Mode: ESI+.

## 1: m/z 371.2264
371.2267;1.000 (C16H35O9+ (precursor)),133.0844;0.360 (C6H13O3+),89.0591;0.299 (C4H9O2+),177.1098;0.185,355.1530;0.083,103.0381;0.071 (C4H7O3+),87.0427;0.059 (C4H7O2+),327.1962;0.048,309.1568;0.047,355.1942;0.043 (C15H31O9+ (CH4 lost)),
283.1811;0.041,134.0877;0.039,195.0935;0.037,279.1326;0.035,265.1658;0.034,309.1904;0.032,189.1185;0.031,178.1183;0.030,191.0975;0.028,351.1693;0.028,
213.1346;0.028,209.1464;0.027
Interpretation: Best ion formula, uncertain: C16H35O9+. Confidence 0.84. RT 192 s.

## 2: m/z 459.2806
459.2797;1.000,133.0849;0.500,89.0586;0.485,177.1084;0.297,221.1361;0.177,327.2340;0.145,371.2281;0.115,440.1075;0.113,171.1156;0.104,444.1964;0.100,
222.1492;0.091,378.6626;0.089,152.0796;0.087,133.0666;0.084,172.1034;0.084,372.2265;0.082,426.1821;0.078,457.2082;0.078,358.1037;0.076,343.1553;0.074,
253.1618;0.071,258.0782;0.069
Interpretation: Small ions: 171.1156 C13H15+, 133.0849 C6H13O3+, 89.0586 C4H9O2+. Often a marker: 133.0849 (polyethylene glycol unit), 89.0586 (polyethylene glycol unit); isomers are possible. Formula: undetermined. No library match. RT 186 s.

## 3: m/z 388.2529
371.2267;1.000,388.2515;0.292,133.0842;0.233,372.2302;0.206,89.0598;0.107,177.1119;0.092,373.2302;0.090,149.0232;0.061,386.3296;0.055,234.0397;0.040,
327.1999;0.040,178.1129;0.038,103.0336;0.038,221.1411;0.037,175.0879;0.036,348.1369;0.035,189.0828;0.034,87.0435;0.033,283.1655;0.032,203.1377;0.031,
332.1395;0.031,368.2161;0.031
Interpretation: Best ion formula, uncertain: C16H38NO9+. Another ion of the same compound would help confirm this. RT 195 s.

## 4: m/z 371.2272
371.2260;1.000 (C16H35O9+ (precursor)),133.0853;0.431 (C6H13O3+),177.1107;0.333 (C8H17O4+ (C8H18O5 lost)),89.0585;0.216 (C4H9O2+),327.1976;0.067,178.1116;0.057,221.1369;0.045 (C10H21O5+ (C6H14O4 lost)),309.1853;0.045,134.0863;0.032,364.1943;0.029,
283.1891;0.027,355.2168;0.024,353.2067;0.022,337.1848;0.018 (C15H29O8+ (CH6O lost)),279.1296;0.018,351.1957;0.017,297.1473;0.017,191.0930;0.016,328.1988;0.016,227.1032;0.016,
301.1656;0.016,245.1836;0.016
Interpretation: [M+H]+ of C16H34O9, probably Octaethylene glycol, OCCOCCOCCOCCOCCOCCOCCOCCO. Class: Organooxygen compounds. Confidence 0.81. RT 194 s.
Ranked candidates for C16H34O9 [M+H]+: Octaethylene glycol, OCCOCCOCCOCCOCCOCCOCCOCCO 0.81 | something else 0.19

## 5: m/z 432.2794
415.2521;1.000 (C18H39O10+ (NH3 lost)),432.2825;0.398 (C18H42NO10+ (precursor)),133.0840;0.223 (C6H13O3+),416.2559;0.122,177.1117;0.121 (C8H17O4+),89.0583;0.098 (C4H9O2+),237.0583;0.089 (C8H13O8+ (C10H29NO2 lost)),215.0932;0.063,273.0558;0.058,131.0633;0.056,
371.2287;0.055,417.2654;0.054,221.0712;0.051,430.1425;0.051,387.1847;0.050,257.0866;0.049,430.2095;0.049,430.1770;0.047,234.1079;0.046,171.1055;0.045,
359.1794;0.045,430.1104;0.044
Interpretation: Best ion formula, uncertain: C18H42NO10+. This spectrum alone may not be enough to confirm it. Confidence 0.61. RT 194 s.
Ranked candidates for C18H38O10 [M+NH4]+: Nonaethylene glycol, OCCOCCOCCOCCOCCOCCOCCOCCOCCO 0.41 | something else 0.59

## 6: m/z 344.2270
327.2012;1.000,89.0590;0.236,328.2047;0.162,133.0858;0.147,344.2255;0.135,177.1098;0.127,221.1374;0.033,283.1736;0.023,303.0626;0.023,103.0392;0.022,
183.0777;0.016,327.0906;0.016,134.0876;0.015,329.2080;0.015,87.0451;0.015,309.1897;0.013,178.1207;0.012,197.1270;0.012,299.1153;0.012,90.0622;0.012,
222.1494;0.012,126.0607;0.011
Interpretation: Best ion formula, uncertain: C14H34NO8+. Another ion of the same compound would help confirm this. RT 187 s.

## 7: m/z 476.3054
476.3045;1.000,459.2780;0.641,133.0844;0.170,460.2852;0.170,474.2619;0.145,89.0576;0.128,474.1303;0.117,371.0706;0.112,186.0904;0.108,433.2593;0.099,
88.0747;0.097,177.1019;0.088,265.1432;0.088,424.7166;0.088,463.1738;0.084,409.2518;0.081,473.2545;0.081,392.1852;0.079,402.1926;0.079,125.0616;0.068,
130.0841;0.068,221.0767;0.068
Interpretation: Best ion formula, uncertain: C20H46NO11+. Another ion of the same compound would help confirm this. RT 193 s.

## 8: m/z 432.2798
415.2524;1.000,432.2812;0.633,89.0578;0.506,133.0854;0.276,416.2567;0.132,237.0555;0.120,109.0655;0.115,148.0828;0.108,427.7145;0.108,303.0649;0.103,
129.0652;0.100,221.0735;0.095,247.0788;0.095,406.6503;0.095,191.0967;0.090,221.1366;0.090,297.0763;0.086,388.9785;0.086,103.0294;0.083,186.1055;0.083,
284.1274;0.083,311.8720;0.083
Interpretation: Precursor loses NH3 to 415.2524. Small ions: 133.0854 C6H13O3+, 129.0652 C5H9N2O2+. Often a marker: 133.0854 (polyethylene glycol unit); isomers are possible. Formula: undetermined. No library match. RT 192 s.

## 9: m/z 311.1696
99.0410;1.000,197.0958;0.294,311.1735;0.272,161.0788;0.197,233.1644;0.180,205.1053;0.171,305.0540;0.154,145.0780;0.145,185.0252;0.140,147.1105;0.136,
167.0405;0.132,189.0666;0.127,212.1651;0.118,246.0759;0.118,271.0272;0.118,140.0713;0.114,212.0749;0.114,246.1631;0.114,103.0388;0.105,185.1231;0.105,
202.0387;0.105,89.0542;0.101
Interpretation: Small ions: 103.0388 C4H7O3+. Formula: undetermined. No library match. RT 190 s.

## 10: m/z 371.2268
371.2264;1.000 (C16H35O9+ (precursor)),133.0843;0.556 (C6H13O3+),89.0590;0.258 (C4H9O2+),355.1585;0.213,177.1114;0.180 (C8H17O4+ (C8H18O5 lost)),103.0377;0.172 (C4H7O3+),309.1536;0.116,221.1369;0.084 (C10H21O5+ (C6H14O4 lost)),191.0888;0.079,327.1998;0.064 (C14H31O8+ (C2H4O lost)),
356.1609;0.055,369.1592;0.055,131.0684;0.052 (C6H11O3+),197.0113;0.045,86.0978;0.038,132.0744;0.032,279.1454;0.032,87.0408;0.030,147.0591;0.028,178.1066;0.028,
224.1447;0.028,239.1368;0.028
Interpretation: Best ion formula, uncertain: C16H35O9+. Confidence 0.84. RT 192 s.

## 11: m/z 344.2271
327.2005;1.000 (C14H31O8+ (NH3 lost)),89.0583;0.206 (C4H9O2+),133.0860;0.134 (C6H13O3+),328.2047;0.106,344.2318;0.098,177.1110;0.070 (C8H17O4+ (C6H17NO4 lost)),303.0659;0.041,151.0998;0.035,239.1441;0.033,329.2046;0.024,
283.1760;0.020,154.0817;0.018,197.1272;0.018,221.1312;0.018,265.1568;0.016,342.1763;0.016,178.1148;0.016,342.2184;0.015,342.2481;0.015,160.9870;0.014,
327.2470;0.013,319.0440;0.013
Interpretation: Best ion formula, uncertain: C14H34NO8+. Another ion of the same compound would help confirm this. Confidence 0.71. RT 186 s.

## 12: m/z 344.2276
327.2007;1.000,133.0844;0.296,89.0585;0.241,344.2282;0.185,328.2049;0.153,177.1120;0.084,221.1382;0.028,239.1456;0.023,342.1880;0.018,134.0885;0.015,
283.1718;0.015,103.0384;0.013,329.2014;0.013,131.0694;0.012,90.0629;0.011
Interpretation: Best ion formula, uncertain: C14H34NO8+. Another ion of the same compound would help confirm this. RT 189 s.

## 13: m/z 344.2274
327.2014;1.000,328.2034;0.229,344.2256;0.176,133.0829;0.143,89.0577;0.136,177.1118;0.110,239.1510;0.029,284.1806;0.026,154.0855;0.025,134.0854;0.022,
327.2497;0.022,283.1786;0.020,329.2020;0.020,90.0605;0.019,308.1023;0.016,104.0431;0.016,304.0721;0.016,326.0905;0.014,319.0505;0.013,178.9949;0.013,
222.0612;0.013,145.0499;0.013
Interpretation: Best ion formula, uncertain: C14H34NO8+. Another ion of the same compound would help confirm this. RT 185 s.

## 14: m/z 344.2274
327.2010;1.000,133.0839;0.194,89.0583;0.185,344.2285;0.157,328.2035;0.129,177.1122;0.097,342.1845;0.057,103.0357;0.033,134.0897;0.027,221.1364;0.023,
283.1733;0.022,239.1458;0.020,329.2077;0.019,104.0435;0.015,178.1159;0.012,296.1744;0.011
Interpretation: Best ion formula, uncertain: C14H34NO8+. Another ion of the same compound would help confirm this. RT 190 s.

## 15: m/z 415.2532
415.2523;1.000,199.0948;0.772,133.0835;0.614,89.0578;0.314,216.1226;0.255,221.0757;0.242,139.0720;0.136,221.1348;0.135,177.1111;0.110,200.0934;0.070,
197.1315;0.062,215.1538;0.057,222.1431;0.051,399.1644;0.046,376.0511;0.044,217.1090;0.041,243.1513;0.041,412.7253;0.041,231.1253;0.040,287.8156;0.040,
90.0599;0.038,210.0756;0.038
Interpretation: [M+H]+ of C18H38O10, probably Nonaethylene glycol, OCCOCCOCCOCCOCCOCCOCCOCCOCCO. RT 184 s.

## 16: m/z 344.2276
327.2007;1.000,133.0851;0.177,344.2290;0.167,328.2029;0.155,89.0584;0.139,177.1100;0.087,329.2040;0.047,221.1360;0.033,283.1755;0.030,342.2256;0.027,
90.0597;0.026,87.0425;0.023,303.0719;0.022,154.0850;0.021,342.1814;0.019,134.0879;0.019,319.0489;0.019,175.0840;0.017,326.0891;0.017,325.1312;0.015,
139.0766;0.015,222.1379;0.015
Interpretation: Best ion formula, uncertain: C14H34NO8+. Another ion of the same compound would help confirm this. RT 183 s.

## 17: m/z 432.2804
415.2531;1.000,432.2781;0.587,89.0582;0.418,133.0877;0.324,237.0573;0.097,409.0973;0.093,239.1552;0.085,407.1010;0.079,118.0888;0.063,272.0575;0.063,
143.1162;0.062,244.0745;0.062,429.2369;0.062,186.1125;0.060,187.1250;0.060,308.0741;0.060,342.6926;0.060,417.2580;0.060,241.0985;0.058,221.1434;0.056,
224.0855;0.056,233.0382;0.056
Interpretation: Best ion formula, uncertain: C18H42NO10+. This spectrum alone may not be enough to confirm it. RT 193 s.

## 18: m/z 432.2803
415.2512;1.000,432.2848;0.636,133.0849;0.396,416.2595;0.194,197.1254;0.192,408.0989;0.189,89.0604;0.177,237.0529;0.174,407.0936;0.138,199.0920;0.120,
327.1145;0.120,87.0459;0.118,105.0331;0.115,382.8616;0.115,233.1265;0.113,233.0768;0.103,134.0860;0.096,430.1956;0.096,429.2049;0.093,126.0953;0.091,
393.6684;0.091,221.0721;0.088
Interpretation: Precursor loses NH3 to 415.2512. Small ions: 133.0849 C6H13O3+. Often a marker: 133.0849 (polyethylene glycol unit); isomers are possible. Formula: undetermined. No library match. RT 187 s.

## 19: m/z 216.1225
199.0942;1.000 (C10H15O4+ (NH3 lost)),197.0790;0.302,169.0836;0.206,139.0750;0.158 (C8H11O2+ (C2H7NO2 lost)),141.0884;0.142,200.1020;0.133,111.0829;0.063,140.0761;0.046,179.0719;0.044,109.0579;0.040,
135.0816;0.039,198.0926;0.036,151.1100;0.035,105.0299;0.034,176.1312;0.034,117.0518;0.032,211.0601;0.031,95.0811;0.029,151.0778;0.029,155.0671;0.029,
93.0692;0.028,95.0122;0.027
Interpretation: Composition C10H18NO4+; not identified further. This scan alone may not settle the call. Confidence 0.94. RT 195 s.

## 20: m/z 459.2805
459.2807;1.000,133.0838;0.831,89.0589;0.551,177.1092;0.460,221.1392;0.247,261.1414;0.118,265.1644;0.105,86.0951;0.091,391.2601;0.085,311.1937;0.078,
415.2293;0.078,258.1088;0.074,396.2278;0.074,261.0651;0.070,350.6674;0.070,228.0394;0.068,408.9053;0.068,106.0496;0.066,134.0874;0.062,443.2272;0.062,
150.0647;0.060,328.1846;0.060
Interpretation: Small ions: 106.0496 C3H8NO3+, 89.0589 C4H9O2+. Often a marker: 89.0589 (polyethylene glycol unit); isomers are possible. Formula: undetermined. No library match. RT 189 s.

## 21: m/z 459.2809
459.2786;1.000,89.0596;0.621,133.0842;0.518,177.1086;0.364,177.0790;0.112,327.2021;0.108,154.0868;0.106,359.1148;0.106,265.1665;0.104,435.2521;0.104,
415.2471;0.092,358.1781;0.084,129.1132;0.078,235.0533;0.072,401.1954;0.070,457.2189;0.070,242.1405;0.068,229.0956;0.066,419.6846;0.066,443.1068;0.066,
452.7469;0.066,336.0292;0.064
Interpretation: Best ion formula, uncertain: C20H43O11+. This scan alone may not settle the call. RT 188 s.

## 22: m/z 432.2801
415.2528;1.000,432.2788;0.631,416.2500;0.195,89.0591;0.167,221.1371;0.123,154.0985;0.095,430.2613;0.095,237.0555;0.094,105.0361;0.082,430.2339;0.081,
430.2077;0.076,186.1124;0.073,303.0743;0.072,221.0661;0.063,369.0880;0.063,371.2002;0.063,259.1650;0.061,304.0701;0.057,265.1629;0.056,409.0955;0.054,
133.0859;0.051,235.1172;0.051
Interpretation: Best ion formula, uncertain: C18H42NO10+. Another ion of the same compound would help confirm this. RT 183 s.

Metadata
Source given for the study: Sediment community
MS platform: maXis
Material: sediment extract
Extract: methanol
Method: maXis
Study: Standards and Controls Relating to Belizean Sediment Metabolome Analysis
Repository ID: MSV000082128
